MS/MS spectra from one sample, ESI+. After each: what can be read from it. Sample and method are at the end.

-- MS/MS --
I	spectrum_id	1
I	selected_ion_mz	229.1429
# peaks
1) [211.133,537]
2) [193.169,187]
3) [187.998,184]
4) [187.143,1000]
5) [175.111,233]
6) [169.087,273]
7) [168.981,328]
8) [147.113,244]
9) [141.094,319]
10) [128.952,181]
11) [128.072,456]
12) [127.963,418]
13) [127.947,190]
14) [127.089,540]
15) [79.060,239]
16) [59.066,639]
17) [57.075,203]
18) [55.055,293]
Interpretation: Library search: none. No formula scored well. Precursor loses H2O to 211.133, 3 H2O to 175.111. Fragments with one fitting formula: 169.087 C9H13O3+, 55.055 C4H7+. Retention 0.1 min.

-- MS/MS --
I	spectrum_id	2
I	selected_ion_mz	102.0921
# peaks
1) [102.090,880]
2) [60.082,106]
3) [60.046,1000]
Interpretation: Best ion formula, uncertain: C5H12NO+. May be an in-source fragment. Retention 0.4 min.

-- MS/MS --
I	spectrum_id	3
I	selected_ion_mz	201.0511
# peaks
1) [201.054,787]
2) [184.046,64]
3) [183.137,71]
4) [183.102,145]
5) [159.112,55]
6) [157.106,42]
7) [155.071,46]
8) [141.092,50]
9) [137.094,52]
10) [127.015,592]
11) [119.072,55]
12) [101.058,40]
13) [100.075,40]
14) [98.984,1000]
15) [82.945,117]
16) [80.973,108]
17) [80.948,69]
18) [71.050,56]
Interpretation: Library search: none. No formula scored well. Fragments with one fitting formula: 71.050 C4H7O+. Retention 0.4 min.

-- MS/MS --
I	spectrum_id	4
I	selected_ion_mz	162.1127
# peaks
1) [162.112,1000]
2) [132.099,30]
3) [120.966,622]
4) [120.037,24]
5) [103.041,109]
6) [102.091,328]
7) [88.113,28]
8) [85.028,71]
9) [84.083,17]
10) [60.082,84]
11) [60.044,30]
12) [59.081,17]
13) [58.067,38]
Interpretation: Composition C7H16NO3+; not identified further. Retention 0.4 min.

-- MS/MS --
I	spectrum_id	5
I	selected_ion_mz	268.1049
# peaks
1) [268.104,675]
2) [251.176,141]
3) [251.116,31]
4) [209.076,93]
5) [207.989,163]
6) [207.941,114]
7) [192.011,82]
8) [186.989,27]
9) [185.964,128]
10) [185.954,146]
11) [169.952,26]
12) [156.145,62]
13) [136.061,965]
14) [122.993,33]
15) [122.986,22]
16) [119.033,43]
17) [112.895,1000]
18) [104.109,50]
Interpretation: Composition C10H14N5O4+; not identified further. Retention 0.4 min.

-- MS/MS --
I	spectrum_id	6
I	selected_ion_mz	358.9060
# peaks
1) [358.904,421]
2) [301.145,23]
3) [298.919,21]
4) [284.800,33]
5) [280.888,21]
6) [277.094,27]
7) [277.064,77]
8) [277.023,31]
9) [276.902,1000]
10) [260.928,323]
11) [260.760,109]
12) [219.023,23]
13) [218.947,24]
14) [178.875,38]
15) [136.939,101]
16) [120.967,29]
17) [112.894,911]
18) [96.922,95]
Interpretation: Reads as inorganic or metal-containing ion. Retention 0.4 min.

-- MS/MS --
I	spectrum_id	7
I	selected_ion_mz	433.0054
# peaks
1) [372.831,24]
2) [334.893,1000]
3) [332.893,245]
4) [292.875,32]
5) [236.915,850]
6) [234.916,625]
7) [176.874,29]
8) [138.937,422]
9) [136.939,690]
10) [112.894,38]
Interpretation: Reads as inorganic or metal-containing ion. Retention 0.4 min.

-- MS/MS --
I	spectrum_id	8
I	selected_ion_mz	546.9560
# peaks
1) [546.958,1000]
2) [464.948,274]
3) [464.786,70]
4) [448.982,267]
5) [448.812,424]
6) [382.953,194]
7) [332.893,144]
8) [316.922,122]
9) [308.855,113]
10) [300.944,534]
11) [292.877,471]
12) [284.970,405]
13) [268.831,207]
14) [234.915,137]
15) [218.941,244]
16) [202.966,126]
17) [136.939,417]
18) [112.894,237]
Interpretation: Reads as inorganic or metal-containing ion. Retention 0.4 min.

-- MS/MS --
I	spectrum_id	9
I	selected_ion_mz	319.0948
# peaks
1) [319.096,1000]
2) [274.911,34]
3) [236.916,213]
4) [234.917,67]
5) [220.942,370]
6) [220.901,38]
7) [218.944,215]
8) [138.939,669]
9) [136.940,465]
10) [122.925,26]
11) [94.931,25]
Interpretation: Best ion formula, uncertain: C15H20KO5+. Another ion of the same compound would help confirm this. Some main peaks are unassigned, so the spectrum may be mixed. Retention 0.4 min.

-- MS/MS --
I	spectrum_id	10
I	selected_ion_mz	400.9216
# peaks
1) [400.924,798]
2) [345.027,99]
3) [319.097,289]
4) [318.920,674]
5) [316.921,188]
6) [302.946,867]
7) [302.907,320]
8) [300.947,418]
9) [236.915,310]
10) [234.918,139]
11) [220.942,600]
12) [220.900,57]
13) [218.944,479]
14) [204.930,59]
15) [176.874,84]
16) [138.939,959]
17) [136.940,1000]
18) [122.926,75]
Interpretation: Reads as inorganic or metal-containing ion. Retention 0.4 min.

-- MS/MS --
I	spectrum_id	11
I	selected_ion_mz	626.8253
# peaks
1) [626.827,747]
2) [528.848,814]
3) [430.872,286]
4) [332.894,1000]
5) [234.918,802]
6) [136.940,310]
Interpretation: Reads as inorganic or metal-containing ion. Retention 0.4 min.

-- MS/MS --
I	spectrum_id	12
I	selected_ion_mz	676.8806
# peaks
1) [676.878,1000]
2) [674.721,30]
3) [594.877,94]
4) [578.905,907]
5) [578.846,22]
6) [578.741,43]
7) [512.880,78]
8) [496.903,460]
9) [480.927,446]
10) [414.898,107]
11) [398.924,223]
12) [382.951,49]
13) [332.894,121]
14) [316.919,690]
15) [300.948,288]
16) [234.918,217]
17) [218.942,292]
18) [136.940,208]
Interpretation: Reads as inorganic or metal-containing ion. Retention 0.4 min.

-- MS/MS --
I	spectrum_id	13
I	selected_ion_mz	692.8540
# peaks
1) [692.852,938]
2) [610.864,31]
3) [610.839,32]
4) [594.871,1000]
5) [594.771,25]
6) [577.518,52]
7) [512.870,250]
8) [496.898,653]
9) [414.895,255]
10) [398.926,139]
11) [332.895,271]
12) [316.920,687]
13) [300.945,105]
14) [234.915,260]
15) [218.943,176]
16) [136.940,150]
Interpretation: Reads as inorganic or metal-containing ion. Retention 0.4 min.

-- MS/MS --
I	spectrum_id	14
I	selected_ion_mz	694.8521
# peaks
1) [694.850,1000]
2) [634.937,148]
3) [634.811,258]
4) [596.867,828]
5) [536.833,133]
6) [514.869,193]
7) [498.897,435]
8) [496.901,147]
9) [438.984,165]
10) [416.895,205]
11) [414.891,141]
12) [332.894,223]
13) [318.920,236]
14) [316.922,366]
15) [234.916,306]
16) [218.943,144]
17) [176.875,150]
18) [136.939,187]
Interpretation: Reads as inorganic or metal-containing ion. Retention 0.5 min.

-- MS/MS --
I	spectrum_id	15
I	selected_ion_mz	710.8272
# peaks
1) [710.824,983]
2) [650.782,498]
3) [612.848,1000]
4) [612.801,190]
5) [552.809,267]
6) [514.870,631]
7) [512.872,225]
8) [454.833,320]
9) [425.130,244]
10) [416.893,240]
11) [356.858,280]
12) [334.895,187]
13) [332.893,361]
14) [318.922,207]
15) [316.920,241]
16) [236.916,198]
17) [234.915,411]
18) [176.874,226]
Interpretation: Reads as salt cluster ion (C9H13O20PNa7K2+). Retention 0.5 min.

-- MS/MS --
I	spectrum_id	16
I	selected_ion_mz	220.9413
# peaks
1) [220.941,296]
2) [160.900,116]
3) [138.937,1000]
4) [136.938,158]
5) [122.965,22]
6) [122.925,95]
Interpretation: Reads as inorganic or metal-containing ion. Retention 0.5 min.

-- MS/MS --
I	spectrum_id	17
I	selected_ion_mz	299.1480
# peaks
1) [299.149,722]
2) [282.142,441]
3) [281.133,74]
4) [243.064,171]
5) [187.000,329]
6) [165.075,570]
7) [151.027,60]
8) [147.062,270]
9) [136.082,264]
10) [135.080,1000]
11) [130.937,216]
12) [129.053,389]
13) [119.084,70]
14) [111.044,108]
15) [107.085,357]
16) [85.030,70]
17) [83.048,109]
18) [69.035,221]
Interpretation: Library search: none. No formula scored well. Fragments with one fitting formula: 107.085 C8H11+. Retention 0.5 min.

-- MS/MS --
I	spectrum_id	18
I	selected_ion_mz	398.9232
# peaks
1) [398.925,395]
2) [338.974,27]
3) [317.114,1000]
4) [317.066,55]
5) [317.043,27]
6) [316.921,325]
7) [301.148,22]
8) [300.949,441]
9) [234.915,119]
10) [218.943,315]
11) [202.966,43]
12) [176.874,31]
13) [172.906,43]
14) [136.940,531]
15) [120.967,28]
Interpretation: Reads as inorganic or metal-containing ion. Retention 0.5 min.

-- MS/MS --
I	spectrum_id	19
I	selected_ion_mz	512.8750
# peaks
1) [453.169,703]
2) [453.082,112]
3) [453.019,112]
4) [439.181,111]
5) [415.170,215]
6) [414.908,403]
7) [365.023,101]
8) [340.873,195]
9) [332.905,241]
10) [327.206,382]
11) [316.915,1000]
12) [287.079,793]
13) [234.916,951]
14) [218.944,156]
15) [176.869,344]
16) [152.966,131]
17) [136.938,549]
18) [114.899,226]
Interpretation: Reads as inorganic or metal-containing ion. A better scan would help confirm this. Retention 0.5 min.

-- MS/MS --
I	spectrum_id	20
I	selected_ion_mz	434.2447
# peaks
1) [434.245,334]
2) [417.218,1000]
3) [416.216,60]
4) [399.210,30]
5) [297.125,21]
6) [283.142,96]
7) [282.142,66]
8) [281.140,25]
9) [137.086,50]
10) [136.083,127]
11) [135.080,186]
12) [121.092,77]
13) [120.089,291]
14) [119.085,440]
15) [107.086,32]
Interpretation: Best ion formula, uncertain: C26H32N3O3+. A better scan would help confirm this. Retention 0.6 min.

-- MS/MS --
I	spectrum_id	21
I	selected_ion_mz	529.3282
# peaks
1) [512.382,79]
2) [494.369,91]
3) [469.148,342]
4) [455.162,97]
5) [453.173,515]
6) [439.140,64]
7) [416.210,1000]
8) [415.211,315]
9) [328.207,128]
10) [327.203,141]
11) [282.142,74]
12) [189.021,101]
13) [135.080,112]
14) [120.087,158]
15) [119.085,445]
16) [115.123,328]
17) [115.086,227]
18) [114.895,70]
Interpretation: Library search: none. No formula scored well. Fragments with one fitting formula: 119.085 C9H11+, 115.123 C6H15N2+, 115.086 C5H11N2O+. Retention 0.6 min.

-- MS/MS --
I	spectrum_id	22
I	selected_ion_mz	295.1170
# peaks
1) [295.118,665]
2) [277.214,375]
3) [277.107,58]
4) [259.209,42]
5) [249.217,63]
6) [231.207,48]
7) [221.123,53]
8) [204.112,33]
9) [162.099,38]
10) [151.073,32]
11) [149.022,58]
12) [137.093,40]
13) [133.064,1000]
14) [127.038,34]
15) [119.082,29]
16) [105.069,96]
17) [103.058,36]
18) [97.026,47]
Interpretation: Best ion formula, uncertain: C15H19O6+. A better scan would help confirm this. Retention 0.6 min.

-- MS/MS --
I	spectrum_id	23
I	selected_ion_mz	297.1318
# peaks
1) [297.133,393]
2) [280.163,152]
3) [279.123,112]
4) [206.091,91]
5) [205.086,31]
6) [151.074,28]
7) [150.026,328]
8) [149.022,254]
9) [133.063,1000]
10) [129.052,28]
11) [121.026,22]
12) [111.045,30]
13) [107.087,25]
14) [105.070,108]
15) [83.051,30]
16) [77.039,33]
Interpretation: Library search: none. No formula scored well. Fragments with one fitting formula: 105.070 C8H9+. Retention 0.6 min.

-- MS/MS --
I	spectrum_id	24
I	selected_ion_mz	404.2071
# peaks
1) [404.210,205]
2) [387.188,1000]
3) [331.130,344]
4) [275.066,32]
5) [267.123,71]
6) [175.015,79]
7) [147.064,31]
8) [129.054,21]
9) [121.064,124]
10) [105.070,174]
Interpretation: Main product ions: 267.123 C14H19O5+, 121.064 C8H9O+, 105.070 C8H9+. Best ion formula, uncertain: C22H30NO6+. Some main peaks are unassigned, so the spectrum may be mixed. Retention 0.7 min.

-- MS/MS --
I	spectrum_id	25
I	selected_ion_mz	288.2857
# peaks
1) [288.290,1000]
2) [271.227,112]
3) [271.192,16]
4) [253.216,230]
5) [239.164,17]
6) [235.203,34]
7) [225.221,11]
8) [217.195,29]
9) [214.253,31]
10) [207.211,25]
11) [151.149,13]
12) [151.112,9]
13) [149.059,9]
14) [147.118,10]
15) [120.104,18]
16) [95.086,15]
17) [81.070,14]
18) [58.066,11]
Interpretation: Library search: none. No formula scored well. Fragments with one fitting formula: 81.070 C6H9+. Retention 0.7 min.

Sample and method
Sample origin: Mus musculus
Strain: C57BL/6
Material: sciatic nerve
Time: 16 weeks of age
Treatment: high-fat diet plus streptozotocin
Title: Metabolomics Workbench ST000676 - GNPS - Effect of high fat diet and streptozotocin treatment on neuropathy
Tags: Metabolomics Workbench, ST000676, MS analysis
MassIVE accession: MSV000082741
